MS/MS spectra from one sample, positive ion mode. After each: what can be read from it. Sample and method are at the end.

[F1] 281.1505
281.151/100 (C14H21N2O4+ precursor),
263.139/18 (C14H19N2O3+),
245.129/12 (C14H17N2O2+),
99.044/6 (C5H7O2+),
263.105/5,
264.124/4 (C14H18NO4+),
235.144/3 (C13H19N2O2+),
246.113/3 (C14H16NO3+),
249.124/2 (C13H17N2O3+),
218.118/2 (C13H16NO2+)
What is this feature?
Ion formula probably C14H21N2O4+. A better scan would help confirm this. Retention time: 133 s.

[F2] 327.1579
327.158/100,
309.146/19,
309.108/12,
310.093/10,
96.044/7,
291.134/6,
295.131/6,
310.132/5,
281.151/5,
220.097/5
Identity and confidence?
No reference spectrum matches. No confident formula. Losses from the precursor: NH3 to 310.132, CH4O to 295.131. Small ions: 96.044 C5H6NO+. Retention time: 123 s.

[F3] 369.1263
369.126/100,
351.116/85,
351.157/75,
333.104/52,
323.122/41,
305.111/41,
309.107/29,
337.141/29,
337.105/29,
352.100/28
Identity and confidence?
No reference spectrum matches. No confident formula. Losses from the precursor: NH3 to 352.100, H2O to 351.116, CH2O2 to 323.122, CH2O2 + H2O to 305.111. Retention time: 128 s.

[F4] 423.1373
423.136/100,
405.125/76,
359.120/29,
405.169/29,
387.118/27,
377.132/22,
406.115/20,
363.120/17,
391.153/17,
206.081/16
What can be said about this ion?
Ion formula probably C21H17F2N6O2+. Retention time: 125 s.

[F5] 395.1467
395.145/100 (C18H23N2O8+ precursor),
377.134/37 (C18H21N2O7+),
377.090/19,
349.140/15 (C17H21N2O6+),
377.173/13,
331.128/13 (C17H19N2O5+),
378.127/13,
359.122/9,
349.100/9,
333.146/9 (C17H21N2O5+)
Which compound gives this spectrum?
Ion formula probably C18H23N2O8+. A better scan would help confirm this. Retention time: 123 s.

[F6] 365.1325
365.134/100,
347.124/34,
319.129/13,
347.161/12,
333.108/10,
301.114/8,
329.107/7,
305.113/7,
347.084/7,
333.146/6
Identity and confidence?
Ion formula probably C15H22N2NaO7+. This ion alone may not settle the call. Retention time: 131 s.

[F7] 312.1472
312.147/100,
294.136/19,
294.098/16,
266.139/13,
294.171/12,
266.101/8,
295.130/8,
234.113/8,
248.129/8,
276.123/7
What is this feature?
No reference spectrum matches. No confident formula. Losses from the precursor: H2O to 294.136. Retention time: 128 s.

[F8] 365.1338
365.134/100 (C17H21N2O7+ precursor),
347.124/33 (C17H19N2O6+),
319.128/13 (C16H19N2O5+),
347.161/12,
329.112/10,
301.116/8 (C13H19NO7+•),
333.107/7 (C16H17N2O6+),
348.153/7,
305.114/7 (C15H17N2O5+),
348.113/6
Which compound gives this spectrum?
Ion formula probably C17H21N2O7+. Retention time: 124 s.

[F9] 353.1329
353.135/100 (C16H21N2O7+ precursor),
335.124/43 (C16H19N2O6+),
307.129/22 (C15H19N2O5+),
173.060/17 (C11H9O2+),
335.162/16,
336.111/15,
293.114/12 (C14H17N2O5+),
289.117/10 (C12H19NO7+•),
317.110/10,
275.103/9 (C14H15N2O4+)
What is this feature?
Ion formula probably C16H21N2O7+. A better scan would help confirm this. Retention time: 127 s.

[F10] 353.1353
353.135/100 (C16H21N2O7+ precursor),
335.124/48 (C16H19N2O6+),
307.128/17 (C15H19N2O5+),
335.161/13,
336.110/12,
317.113/11 (C16H17N2O5+),
289.116/10 (C12H19NO7+•),
293.113/10 (C14H17N2O5+),
303.134/9,
321.108/8 (C15H17N2O6+)
Annotation?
Ion formula probably C16H21N2O7+. A better scan would help confirm this. Retention time: 121 s.

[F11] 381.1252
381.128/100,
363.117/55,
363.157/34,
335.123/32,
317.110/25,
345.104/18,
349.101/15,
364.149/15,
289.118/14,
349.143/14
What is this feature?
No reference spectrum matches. No confident formula. Losses from the precursor: 2 H2O to 345.104, CH2O2 + H2O to 317.110. Retention time: 126 s.

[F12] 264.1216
264.124/100 (C14H18NO4+ precursor),
246.110/7,
218.117/6 (C13H16NO2+),
204.101/4,
232.096/4,
98.060/4 (C5H8NO+),
246.153/3,
190.086/3 (C11H12NO2+),
220.133/2 (C13H18NO2+),
176.107/2 (C11H14NO+)
What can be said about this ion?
Composition C14H18NO4+; not identified further. Retention time: 124 s.

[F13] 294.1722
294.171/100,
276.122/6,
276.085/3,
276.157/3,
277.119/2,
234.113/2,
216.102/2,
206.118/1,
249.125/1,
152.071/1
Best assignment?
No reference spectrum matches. No confident formula. Retention time: 123 s.

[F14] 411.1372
411.137/100 (C22H23N2O4S+ precursor),
393.127/93 (C22H21N2O3S+),
347.123/38 (C21H19N2OS+),
375.117/34 (C22H19N2O2S+),
365.133/34 (C21H21N2O2S+),
393.169/32,
329.104/27 (C21H15NO3+•),
394.121/26,
379.113/26,
333.107/20 (C20H17N2OS+)
What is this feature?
Ion formula probably C22H23N2O4S+. Retention time: 127 s.

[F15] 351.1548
351.157/100 (C17H23N2O6+ precursor),
333.107/15,
333.146/14 (C17H21N2O5+),
305.113/8 (C15H17N2O5+),
305.150/5 (C16H21N2O4+),
319.129/5 (C16H19N2O5+),
291.134/4 (C15H19N2O4+),
334.136/4,
291.098/3 (C14H15N2O5+),
287.098/3
What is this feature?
Ion formula probably C17H23N2O6+. Retention time: 125 s.

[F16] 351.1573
351.157/100 (C17H23N2O6+ precursor),
333.145/17 (C17H21N2O5+),
333.107/13,
305.112/6 (C15H17N2O5+),
333.182/5,
319.130/4 (C16H19N2O5+),
305.149/3 (C16H21N2O4+),
334.137/3,
291.133/3 (C15H19N2O4+),
315.095/3
What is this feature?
Ion formula probably C17H23N2O6+. Retention time: 128 s.

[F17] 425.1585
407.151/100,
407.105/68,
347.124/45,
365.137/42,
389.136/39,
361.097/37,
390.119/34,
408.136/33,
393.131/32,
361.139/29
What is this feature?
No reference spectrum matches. No confident formula. Losses from the precursor: C2H4O2 to 365.137. Retention time: 133 s.

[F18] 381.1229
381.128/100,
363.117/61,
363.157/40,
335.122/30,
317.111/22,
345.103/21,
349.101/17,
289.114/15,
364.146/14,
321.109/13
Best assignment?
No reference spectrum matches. No confident formula. Losses from the precursor: 2 H2O to 345.103. Retention time: 124 s.

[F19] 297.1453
297.146/100 (C14H21N2O5+ precursor),
279.135/20 (C14H19N2O4+),
279.098/8,
280.119/7 (C14H18NO5+),
251.105/6,
251.140/6 (C13H19N2O3+),
234.112/5 (C13H16NO3+),
261.123/5 (C14H17N2O3+),
233.132/5,
265.120/5 (C13H17N2O4+)
Best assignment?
Ion formula probably C14H21N2O5+. Retention time: 127 s.

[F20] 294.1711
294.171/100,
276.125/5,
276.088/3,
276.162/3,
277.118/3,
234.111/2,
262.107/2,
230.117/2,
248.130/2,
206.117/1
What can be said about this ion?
Ion formula probably C16H24NO4+. This ion alone may not settle the call. Retention time: 129 s.

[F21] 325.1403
325.141/100 (C15H21N2O6+ precursor),
307.129/30 (C15H19N2O5+),
279.135/13 (C14H19N2O4+),
307.092/8,
289.117/7,
308.111/7,
293.114/6 (C14H17N2O5+),
307.166/6,
265.119/5 (C13H17N2O4+),
124.076/5 (C7H10NO+)
What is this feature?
Likely formula C15H20N2O6 ([M+H]+, ion C15H21N2O6+). Retention time: 123 s.

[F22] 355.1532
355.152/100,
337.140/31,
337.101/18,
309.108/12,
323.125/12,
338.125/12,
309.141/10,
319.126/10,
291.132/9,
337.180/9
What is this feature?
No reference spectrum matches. No confident formula. Retention time: 133 s.

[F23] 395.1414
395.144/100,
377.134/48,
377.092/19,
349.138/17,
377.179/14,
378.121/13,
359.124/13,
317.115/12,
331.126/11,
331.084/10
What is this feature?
Reads as metal adduct ion. Retention time: 128 s.

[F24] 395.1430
395.145/100 (C18H23N2O8+ precursor),
377.134/54 (C18H21N2O7+),
377.087/22,
331.129/21 (C17H19N2O5+),
349.139/18 (C17H21N2O6+),
359.124/17 (C18H19N2O6+),
378.122/17,
377.174/13,
363.120/11 (C17H19N2O7+),
317.113/10 (C16H17N2O5+)
Identity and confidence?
Ion formula probably C18H23N2O8+. A better scan would help confirm this. Retention time: 120 s.

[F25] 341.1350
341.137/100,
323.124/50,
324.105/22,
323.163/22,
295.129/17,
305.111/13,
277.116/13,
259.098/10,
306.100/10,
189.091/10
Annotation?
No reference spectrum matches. No confident formula. Losses from the precursor: H2O to 323.124, CH2O2 to 295.129. Retention time: 120 s.

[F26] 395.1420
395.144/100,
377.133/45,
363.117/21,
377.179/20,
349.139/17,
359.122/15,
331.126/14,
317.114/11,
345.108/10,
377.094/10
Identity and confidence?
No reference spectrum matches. No confident formula. Losses from the precursor: CH4O to 363.117, 2 H2O to 359.122, CH2O2 + H2O to 331.126. Retention time: 133 s.

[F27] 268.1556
268.155/100 (C14H22NO4+ precursor),
250.144/6 (C14H20NO3+),
250.104/4,
222.148/2 (C13H20NO2+),
208.132/2,
194.118/2 (C11H16NO2+),
222.114/2 (C12H16NO3+),
208.098/2 (C11H14NO3+),
204.103/2 (C12H14NO2+),
180.102/2 (C10H14NO2+)
What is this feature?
Ion formula probably C14H22NO4+. Retention time: 120 s.

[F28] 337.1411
337.140/100 (C16H21N2O6+ precursor),
319.129/21 (C16H19N2O5+),
291.134/6 (C15H19N2O4+),
319.166/5,
305.114/5 (C15H17N2O5+),
319.092/4,
277.118/4 (C14H17N2O4+),
320.115/4,
275.139/4 (C15H19N2O3+),
301.117/4 (C16H17N2O4+)
Identity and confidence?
Ion formula probably C16H21N2O6+. Retention time: 128 s.

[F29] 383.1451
383.146/100 (C17H23N2O8+ precursor),
365.134/51 (C17H21N2O7+),
337.138/22 (C16H21N2O6+),
366.119/20 (C17H20NO8+),
365.094/20,
365.173/18,
347.121/17,
351.120/16 (C16H19N2O7+),
319.125/13 (C13H21NO8+•),
323.123/13 (C15H19N2O6+)
Which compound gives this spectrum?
Ion formula probably C17H23N2O8+. Retention time: 124 s.

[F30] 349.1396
349.140/100 (C17H21N2O6+ precursor),
331.129/17 (C17H19N2O5+),
331.166/8,
317.112/5 (C16H17N2O5+),
303.132/5,
331.092/5,
285.122/4 (C13H19NO6+•),
305.150/4 (C16H21N2O4+),
289.119/4 (C15H17N2O4+),
313.118/3 (C17H17N2O4+)
What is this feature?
Ion formula probably C17H21N2O6+. A better scan would help confirm this. Retention time: 129 s.

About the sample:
Source given for the study: environmental samples
MS platform: Q Exactive
Setting: Station M
Method: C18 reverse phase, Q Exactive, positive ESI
Extract: solid phase extraction (PPL), methanol
Material: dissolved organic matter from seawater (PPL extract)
Dataset: Lab ETNP 2017 and 2018
Tags: DOM, marine metabolomes
